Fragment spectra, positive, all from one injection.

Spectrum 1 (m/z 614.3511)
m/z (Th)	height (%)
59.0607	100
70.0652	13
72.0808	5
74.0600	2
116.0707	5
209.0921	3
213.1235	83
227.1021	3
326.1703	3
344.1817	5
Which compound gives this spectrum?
Fragments with one fitting formula: 70.0652 C4H8N+, 59.0607 C2H7N2+. It comes off at 4.0 min. CE 30.

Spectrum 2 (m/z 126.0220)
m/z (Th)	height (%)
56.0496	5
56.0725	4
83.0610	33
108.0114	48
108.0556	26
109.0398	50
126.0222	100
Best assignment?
Ion formula C2H8NO3S+; adduct and structure open. May be an in-source fragment. It comes off at 3.9 min. CE 30.

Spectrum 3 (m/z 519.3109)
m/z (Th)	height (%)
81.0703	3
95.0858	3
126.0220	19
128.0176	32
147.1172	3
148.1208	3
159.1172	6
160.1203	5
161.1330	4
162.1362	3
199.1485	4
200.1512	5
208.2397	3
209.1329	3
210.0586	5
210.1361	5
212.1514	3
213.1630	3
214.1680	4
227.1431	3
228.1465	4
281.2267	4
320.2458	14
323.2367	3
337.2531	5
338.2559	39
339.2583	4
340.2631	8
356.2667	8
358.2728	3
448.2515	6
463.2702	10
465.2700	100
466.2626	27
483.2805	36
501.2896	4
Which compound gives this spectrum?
Ion formula probably C25H47N2O7S+. This spectrum alone may not be enough to confirm it. The spectrum may be mixed. It comes off at 3.9 min. CE 30.

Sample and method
Mass spectrometer: Thermo Q Exactive HF hybrid Orbitrap
Study design: Mice of the genetically resistant CBA/J strain were switched for two days to a free L-amino acid diet, a casein diet or vivarium chow, without infection. Small intestinal content metabolomics asks how dietary amino acids change the gut metabolome that supports Salmonella Typhimurium colonization.
Run type: pooled QC
This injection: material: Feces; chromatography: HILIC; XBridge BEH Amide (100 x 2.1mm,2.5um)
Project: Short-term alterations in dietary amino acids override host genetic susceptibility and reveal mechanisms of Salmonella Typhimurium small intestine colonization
